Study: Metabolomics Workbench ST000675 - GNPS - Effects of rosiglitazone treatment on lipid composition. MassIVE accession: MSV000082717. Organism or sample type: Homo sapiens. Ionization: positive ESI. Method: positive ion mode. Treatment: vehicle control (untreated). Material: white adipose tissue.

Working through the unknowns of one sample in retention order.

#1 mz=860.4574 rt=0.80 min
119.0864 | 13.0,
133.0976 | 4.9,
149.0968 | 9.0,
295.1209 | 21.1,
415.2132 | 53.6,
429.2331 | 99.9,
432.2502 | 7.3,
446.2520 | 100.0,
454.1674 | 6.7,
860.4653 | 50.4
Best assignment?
Small ions: 149.0968 C10H13O+, 119.0864 C9H11+. Formula: undetermined. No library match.

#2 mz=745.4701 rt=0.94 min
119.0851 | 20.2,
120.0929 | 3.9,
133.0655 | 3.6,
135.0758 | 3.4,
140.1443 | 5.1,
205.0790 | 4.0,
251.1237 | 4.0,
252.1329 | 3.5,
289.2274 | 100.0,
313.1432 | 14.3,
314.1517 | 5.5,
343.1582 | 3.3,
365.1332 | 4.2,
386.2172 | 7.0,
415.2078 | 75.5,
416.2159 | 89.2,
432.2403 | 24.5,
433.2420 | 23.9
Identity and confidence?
Small ions: 140.1443 C9H18N+, 119.0851 C9H11+. Formula: undetermined. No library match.

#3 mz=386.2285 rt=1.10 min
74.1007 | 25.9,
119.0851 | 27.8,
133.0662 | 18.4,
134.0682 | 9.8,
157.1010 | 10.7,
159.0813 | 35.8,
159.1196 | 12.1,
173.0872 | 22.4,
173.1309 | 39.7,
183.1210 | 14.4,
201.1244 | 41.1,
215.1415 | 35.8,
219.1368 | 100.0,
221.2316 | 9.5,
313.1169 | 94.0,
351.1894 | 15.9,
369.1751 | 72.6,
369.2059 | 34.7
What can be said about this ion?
Small ions: 157.1010 C12H13+, 119.0851 C9H11+. Formula: undetermined. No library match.

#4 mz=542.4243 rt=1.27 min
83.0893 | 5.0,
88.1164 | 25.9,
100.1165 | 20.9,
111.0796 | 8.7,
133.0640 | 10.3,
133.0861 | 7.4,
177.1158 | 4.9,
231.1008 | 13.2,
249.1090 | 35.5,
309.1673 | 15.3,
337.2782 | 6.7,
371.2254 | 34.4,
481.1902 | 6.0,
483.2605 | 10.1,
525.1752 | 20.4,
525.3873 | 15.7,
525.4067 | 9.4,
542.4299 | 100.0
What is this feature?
Formula: undetermined. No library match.

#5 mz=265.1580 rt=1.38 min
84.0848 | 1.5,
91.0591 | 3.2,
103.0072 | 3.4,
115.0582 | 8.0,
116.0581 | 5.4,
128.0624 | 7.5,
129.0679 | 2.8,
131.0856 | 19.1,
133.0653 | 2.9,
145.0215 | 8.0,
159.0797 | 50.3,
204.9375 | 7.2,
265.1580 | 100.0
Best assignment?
Ranked ion formulas (unconfirmed): C19H21O+, score 0.95. Under C19H21O+: peaks explained: 159.0797 C11H11O+, 133.0653 C9H9O+, 131.0856 C10H11+. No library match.

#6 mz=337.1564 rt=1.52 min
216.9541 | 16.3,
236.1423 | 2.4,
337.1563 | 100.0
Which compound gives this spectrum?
Best ion formula, uncertain: C23H22NaO+. This ion alone may not settle the call.

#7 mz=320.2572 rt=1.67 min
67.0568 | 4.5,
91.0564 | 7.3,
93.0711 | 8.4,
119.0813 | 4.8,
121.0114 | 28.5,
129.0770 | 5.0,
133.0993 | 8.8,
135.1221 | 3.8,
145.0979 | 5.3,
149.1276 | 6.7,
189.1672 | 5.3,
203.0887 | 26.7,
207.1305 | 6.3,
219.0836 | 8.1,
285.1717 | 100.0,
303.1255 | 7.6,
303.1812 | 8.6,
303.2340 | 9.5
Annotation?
Best ion formula, uncertain: C20H34NO2+. Some main peaks are unassigned, so the spectrum may be mixed.

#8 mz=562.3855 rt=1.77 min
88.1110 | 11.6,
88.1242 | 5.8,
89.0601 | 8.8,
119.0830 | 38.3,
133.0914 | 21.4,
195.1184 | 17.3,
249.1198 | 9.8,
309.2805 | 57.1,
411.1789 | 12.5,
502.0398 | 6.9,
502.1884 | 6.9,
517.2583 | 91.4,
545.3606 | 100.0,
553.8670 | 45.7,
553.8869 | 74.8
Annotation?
Precursor loses NH3 to 545.3606. Small ions: 89.0601 C4H9O2+. Formula: undetermined. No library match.
